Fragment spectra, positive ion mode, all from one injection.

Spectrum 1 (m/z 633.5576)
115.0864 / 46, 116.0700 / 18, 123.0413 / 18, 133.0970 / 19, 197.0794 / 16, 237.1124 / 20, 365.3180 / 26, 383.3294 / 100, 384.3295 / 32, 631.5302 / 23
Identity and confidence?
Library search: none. No confident formula. Small ions: 133.0970 C5H13N2O2+, 116.0700 C5H10NO2+, 115.0864 C5H11N2O+. It comes off at 634 s.

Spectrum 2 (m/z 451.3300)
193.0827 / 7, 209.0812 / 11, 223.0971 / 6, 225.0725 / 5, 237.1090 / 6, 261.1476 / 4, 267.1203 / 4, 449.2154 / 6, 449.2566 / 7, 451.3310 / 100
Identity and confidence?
Tentative composition C27H44N2NaO2+. Another ion of the same compound would help confirm this. It comes off at 541 s.

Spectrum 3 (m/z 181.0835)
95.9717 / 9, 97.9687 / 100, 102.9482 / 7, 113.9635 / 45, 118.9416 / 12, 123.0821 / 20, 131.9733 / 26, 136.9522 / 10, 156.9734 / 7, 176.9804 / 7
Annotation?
Likely inorganic or metal-containing ion. It comes off at 766 s.

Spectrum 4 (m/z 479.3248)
198.0525 / 45 [C10H9NNaO2+], 199.0561 / 6, 479.3249 / 100 [C28H44N2NaO3+ (precursor)]
What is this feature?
Tentative composition C28H44N2NaO3+. Another ion of the same compound would help confirm this. It comes off at 541 s.

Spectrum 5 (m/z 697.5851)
123.0410 / 2 [C5H8NaO2+], 237.1138 / 1, 387.3355 / 9, 388.3254 / 4, 389.3224 / 1, 433.3391 / 5 [C24H46N2NaO3+], 434.3413 / 1, 694.4774 / 1, 695.6380 / 1, 697.5848 / 100 [C42H78N2NaO4+ (precursor)]
Annotation?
[M+Na]+ of C42H78N2O4; a weak lead is 2,6-bis[[(Z)-octadec-9-enoyl]amino]hexanoic acid, CCCCCCCCC=CCCCCCCCC(=O)NCCCCC(NC(=O)CCCCCCCC=CCCCCCCCC)C(=O)O or something close to it. Likely class: Carboxylic acids and derivatives. Another ion of the same compound would help confirm this. It comes off at 677 s.

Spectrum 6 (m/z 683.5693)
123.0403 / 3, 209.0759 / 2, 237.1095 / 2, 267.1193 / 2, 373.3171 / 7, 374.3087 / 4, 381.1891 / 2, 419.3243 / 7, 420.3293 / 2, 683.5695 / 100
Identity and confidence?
Ion formula C41H76N2NaO4+; adduct and structure open. Another ion of the same compound would help confirm this. It comes off at 666 s.

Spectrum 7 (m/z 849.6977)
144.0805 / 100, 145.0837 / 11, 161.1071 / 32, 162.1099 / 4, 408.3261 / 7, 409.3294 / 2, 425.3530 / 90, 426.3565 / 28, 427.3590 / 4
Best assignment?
Possibly a dimer of the ion at 425.3530. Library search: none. No confident formula. Small ions: 161.1071 C10H13N2+, 144.0805 C10H10N+. It comes off at 557 s.

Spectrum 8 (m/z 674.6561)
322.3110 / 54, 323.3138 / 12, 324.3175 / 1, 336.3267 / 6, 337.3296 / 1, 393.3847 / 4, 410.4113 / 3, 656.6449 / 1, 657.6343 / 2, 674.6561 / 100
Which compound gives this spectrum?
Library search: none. Formula candidates: C43H84N3O2+ (score 0.31, explains 64%). It comes off at 563 s.

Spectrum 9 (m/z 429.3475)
120.0803 / 25 [C8H10N+], 121.1013 / 8 [C9H13+], 130.0648 / 48 [C9H8N+], 135.1168 / 9 [C10H15+], 136.0753 / 23 [C8H10NO+], 148.0753 / 100 [C9H10NO+], 247.2393 / 7, 265.2544 / 11, 294.2800 / 27, 336.2892 / 27 [C21H38NO2+ loss of C6H7N]
Annotation?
Tentative composition C27H45N2O2+. It comes off at 550 s.

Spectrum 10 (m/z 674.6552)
123.0428 / 6, 251.1288 / 4, 295.1528 / 4, 322.3105 / 59 [C21H40NO+], 323.3145 / 16, 329.1559 / 4, 336.3242 / 7 [C22H42NO+], 410.4115 / 4, 657.6285 / 4 [C43H81N2O2+ loss of NH3], 674.6556 / 100 [C43H84N3O2+ (precursor)]
What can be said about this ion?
Tentative composition C43H84N3O2+. It comes off at 595 s.
Chance of each structure for C43H83N3O2 [M+H]+: CCCCCCCCC=CCCCCCCCC(=O)NCCCCNCCCNC(=O)CCCCCCCC=CCCCCCCCC 0.40; CCCCCCCCC=CCCCCCCCC(=O)NCCCN(C)CCCNC(=O)CCCCCCCC=CCCCCCCCC 0.09; other 0.51

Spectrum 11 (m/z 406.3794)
125.1071 / 20 [C7H13N2+], 322.3105 / 100 [C21H40NO+ loss of C4H8N2], 323.3133 / 25, 324.3179 / 2, 351.3381 / 5, 406.3799 / 11 [C25H48N3O+ (precursor)]
Best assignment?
Tentative composition C25H48N3O+. It comes off at 545 s.

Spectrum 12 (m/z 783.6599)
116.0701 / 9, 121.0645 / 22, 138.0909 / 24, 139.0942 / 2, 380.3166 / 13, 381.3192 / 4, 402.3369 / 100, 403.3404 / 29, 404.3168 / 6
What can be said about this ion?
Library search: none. No confident formula. Small ions: 138.0909 C8H12NO+, 121.0645 C8H9O+, 116.0701 C5H10NO2+. It comes off at 530 s.

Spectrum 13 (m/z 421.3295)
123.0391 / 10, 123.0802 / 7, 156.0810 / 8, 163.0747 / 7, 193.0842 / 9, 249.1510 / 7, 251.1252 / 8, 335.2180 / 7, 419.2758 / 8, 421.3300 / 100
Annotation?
Tentative composition C24H46NaO4+. It comes off at 592 s.

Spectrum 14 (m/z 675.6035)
84.0805 / 42 [C5H10N+], 129.1017 / 16 [C6H13N2O+], 130.0860 / 10 [C6H12NO2+], 147.1130 / 15 [C6H15N2O2+], 348.3272 / 31, 349.3299 / 9, 411.3578 / 100 [C24H47N2O3+], 412.3606 / 27, 657.5912 / 6 [C42H77N2O3+ loss of H2O], 675.6031 / 17 [C42H79N2O4+ (precursor)]
Annotation?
[M+H]+ of C42H78N2O4; a weak lead is 2,6-bis[[(Z)-octadec-9-enoyl]amino]hexanoic acid, CCCCCCCCC=CCCCCCCCC(=O)NCCCCC(NC(=O)CCCCCCCC=CCCCCCCCC)C(=O)O or something close to it. Likely class: Carboxylic acids and derivatives. It comes off at 678 s.
Chance of each structure for C42H78N2O4 [M+H]+: 2,6-bis[[(Z)-octadec-9-enoyl]amino]hexanoic acid, CCCCCCCCC=CCCCCCCCC(=O)NCCCCC(NC(=O)CCCCCCCC=CCCCCCCCC)C(=O)O 0.57; 6-amino-2-[bis[(Z)-octadec-9-enoyl]amino]hexanoic acid, CCCCCCCCC=CCCCCCCCC(=O)N(C(=O)CCCCCCCC=CCCCCCCCC)C(CCCCN)C(=O)O 0.11; other 0.32

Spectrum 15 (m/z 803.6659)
121.0644 / 27 [C8H9O+], 122.0673 / 2, 138.0910 / 29 [C8H12NO+], 139.0944 / 3, 402.3365 / 100 [C26H44NO2+], 403.3398 / 29, 404.3429 / 4, 424.3186 / 2
Annotation?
C52H87N2O4+; most likely C26H43NO2 as [2M+H]+. No structure assigned. Likely class: Phenols. Another ion of the same compound would help confirm this. It comes off at 531 s.

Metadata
Instrument: maXis
Preparation in this study: Fatty acids chemically coupled to amines; crude mixtures analysed by LC-MS/MS on a Bruker maXis Q-ToF in positive mode, Kinetex polar C18 column, water/acetonitrile with 0.1% formic acid gradient.
Study design: Crude synthetic mixtures of N-acyl amides, made with fatty acids of different chain lengths and unsaturation, were analysed by LC-MS/MS. The spectra serve as reference standards for reverse metabolomics searches of public datasets. There is no biological comparison.
Run details: method: LC-MS/MS positive mode, maXis Q-ToF; run type: standard; material: synthetic N-acyl amide mixture from C18:1 fatty acid
Data set: Synthetic mixtures of acyl amides
Keywords: acyl amides, lipid
